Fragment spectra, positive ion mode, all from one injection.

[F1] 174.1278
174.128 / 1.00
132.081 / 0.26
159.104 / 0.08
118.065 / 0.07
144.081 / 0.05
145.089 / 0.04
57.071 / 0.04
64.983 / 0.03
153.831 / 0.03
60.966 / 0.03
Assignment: [M+H]+ of C12H15N; probably 2,2,4-Trimethyl-1,2-dihydroquinoline, CC1=CC(C)(C)Nc2ccccc21 or a near isomer. tR 88 s.
Fragment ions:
  174.128 precursor
  159.104 C11H13N+•
  145.089 C10H11N+•
  144.081 C10H10N+
  132.081 C9H10N+
  118.065 C8H8N+
  57.071 C4H9+
Possible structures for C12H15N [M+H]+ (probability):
  2,2,4-Trimethyl-1,2-dihydroquinoline, CC1=CC(C)(C)Nc2ccccc21 (0.45)
  not listed (0.55)

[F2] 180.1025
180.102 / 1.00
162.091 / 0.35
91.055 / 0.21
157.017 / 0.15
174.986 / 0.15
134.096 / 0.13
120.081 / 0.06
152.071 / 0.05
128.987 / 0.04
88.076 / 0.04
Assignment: Ion C10H14NO2+, likely [M+H]+ of C10H13NO2; structure open. A better scan would help confirm this. tR 39 s.
Fragment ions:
  180.102 precursor
  162.091 C10H12NO+
  152.071 C8H10NO2+
  134.096 C9H12N+
  120.081 C8H10N+
  91.055 C7H7+
  88.076 C4H10NO+
Possible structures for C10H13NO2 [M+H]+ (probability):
  2-(benzylamino)propanoic acid, CC(NCc1ccccc1)C(=O)O (0.24)
  not listed (0.76)

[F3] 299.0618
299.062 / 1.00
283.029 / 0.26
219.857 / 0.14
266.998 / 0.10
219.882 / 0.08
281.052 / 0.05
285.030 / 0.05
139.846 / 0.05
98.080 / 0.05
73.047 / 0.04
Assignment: Likely metal adduct ion. tR 79 s.

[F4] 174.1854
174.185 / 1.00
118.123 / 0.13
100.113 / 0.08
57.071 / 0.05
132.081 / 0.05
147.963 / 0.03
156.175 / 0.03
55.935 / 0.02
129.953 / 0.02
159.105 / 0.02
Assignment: Ion C10H24NO+, likely [M+H]+ of C10H23NO; structure open. Class: Organonitrogen compounds. A better scan would help confirm this. tR 42 s.
Fragment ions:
  174.185 precursor
  156.175 C10H22N+
  118.123 C6H16NO+
  100.113 C6H14N+
  57.071 C4H9+
Possible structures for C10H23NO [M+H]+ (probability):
  2-(dibutylamino)ethanol, CCCCN(CCO)CCCC (0.30)
  2-[bis(2-methylpropyl)amino]ethanol, CC(C)CN(CCO)CC(C)C (0.11)
  not listed (0.59)

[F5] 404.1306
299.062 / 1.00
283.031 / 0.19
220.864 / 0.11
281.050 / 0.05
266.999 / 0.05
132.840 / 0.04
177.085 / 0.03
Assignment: Likely siloxane background ion. tR 12 s.

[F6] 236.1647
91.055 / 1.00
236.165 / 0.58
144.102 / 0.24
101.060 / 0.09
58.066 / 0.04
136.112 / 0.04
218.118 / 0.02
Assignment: Ion C14H22NO2+, likely [M]+ of C14H22NO2; structure open. tR 39 s.
Fragment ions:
  236.165 precursor
  144.102 C7H14NO2+
  101.060 C5H9O2+
  91.055 C7H7+
  58.066 C3H8N+
Possible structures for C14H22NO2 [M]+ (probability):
  C[N+](C)(CCCCC(=O)O)Cc1ccccc1 (in silico) (0.17)
  not listed (0.83)

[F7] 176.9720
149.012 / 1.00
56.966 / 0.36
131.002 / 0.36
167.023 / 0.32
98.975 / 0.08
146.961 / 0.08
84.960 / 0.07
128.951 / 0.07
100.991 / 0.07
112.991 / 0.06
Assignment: Likely inorganic or metal-containing ion. A better scan would help confirm this. tR 31 s.

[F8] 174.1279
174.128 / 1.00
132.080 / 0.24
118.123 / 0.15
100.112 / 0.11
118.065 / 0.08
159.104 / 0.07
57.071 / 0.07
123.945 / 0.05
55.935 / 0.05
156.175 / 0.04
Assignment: The ion is C12H16N+. A better scan would help confirm this. tR 57 s.

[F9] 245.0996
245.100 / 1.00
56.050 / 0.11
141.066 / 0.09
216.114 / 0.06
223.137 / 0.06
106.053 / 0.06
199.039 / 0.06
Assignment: Best ion formula, uncertain: C9H18NaO6+. Another ion of the same compound would help confirm this. tR 116 s.

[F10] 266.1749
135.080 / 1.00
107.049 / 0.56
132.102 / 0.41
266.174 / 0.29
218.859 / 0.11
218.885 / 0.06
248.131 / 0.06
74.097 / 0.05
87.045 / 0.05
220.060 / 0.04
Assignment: [M+H]+ of C15H23NO3, probably CCN(CCCC(=O)O)C(C)Cc1ccc(O)cc1. tR 110 s.
Fragment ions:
  266.174 precursor
  135.080 C9H11O+ (piece *C(C)Cc1ccc(O)cc1)
  132.102 C6H14NO2+ (piece *N(CC)CCCC(=O)O)
  107.049 C7H7O+ hydroxybenzyl
  87.045 C4H7O2+ (piece *CCCC(=O)O)
  74.097 C4H12N+
Possible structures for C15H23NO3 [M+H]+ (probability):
  CCN(CCCC(=O)O)C(C)Cc1ccc(O)cc1 (0.73)
  not listed (0.27)

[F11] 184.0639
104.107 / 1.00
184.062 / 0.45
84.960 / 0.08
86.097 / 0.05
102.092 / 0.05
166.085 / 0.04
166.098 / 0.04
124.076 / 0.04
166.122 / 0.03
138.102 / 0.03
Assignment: [M+H]+ of C5H13NO4S, probably choline sulfate, C[N+](C)(C)CCOS(=O)(=O)[O-]. Class: Organic sulfuric acids and derivatives. tR 38 s.
Fragment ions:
  184.062 precursor
  104.107 C5H14NO+ choline
  102.092 C5H12NO+
  86.097 C5H12N+
Possible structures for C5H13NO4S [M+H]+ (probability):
  choline sulfate, C[N+](C)(C)CCOS(=O)(=O)[O-] (0.79)
  not listed (0.21)

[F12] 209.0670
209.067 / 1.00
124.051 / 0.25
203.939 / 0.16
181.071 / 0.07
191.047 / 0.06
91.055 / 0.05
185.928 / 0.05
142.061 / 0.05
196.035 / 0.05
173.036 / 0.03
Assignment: Best ion formula, uncertain: C8H9N4O3+. tR 104 s.

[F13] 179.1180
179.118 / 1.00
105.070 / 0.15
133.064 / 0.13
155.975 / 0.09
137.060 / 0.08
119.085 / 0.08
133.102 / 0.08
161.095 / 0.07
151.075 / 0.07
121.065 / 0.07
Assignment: Best ion formula, uncertain: C10H15N2O+. tR 125 s.
Fragment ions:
  179.118 precursor
  133.064 C9H9O+
  121.065 C8H9O+
  119.085 C9H11+
  105.070 C8H9+

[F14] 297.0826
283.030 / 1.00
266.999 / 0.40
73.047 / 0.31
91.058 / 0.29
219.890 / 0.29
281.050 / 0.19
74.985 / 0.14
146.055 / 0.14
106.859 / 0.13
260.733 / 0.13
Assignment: Probably not a sample metabolite as such: iron adduct ion, FeC10H25O4S+. tR 78 s.

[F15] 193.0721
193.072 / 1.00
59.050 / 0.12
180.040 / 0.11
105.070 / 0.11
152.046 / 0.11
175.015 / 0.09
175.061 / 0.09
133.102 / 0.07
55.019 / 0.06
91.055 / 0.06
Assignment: The ion is C8H9N4O2+. tR 119 s.

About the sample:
Source given for the study: environmental samples
Instrument: Q Exactive HF
Preparation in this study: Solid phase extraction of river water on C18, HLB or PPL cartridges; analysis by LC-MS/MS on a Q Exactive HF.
Material: river water dissolved organic matter
Extract: HLB solid phase extraction
Data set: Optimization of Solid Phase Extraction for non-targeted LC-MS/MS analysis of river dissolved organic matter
